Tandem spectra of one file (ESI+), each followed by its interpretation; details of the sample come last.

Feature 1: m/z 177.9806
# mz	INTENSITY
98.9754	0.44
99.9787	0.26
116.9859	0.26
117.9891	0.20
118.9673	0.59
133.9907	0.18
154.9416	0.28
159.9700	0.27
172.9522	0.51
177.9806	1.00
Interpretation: Likely inorganic or metal-containing ion.

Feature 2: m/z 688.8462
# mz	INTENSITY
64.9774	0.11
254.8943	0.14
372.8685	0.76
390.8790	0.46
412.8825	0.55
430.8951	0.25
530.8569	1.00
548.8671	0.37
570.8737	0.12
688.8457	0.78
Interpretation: Likely inorganic or metal-containing ion.

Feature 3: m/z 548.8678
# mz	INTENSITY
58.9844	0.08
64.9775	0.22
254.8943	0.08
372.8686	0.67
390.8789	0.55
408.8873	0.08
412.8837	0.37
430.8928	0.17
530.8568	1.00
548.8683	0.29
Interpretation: Likely inorganic or metal-containing ion.

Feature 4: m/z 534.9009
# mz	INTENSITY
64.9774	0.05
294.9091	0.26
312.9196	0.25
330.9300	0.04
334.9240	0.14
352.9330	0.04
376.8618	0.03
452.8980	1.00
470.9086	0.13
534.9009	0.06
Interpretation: Likely inorganic or metal-containing ion.

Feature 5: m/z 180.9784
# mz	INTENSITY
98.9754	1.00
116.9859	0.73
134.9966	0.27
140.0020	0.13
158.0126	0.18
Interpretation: Likely inorganic or metal-containing ion.

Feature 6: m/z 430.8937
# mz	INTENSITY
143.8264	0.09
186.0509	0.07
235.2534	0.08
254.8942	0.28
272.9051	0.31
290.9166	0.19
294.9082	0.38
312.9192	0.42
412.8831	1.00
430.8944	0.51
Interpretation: Likely inorganic or metal-containing ion.

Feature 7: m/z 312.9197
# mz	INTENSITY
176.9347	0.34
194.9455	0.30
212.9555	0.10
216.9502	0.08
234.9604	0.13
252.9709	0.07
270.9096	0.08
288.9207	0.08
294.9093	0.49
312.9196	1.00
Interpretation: Likely inorganic or metal-containing ion.

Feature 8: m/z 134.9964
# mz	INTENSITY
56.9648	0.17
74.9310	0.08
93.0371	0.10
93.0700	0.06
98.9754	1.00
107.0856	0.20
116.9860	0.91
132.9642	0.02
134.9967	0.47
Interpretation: Likely inorganic or metal-containing ion.
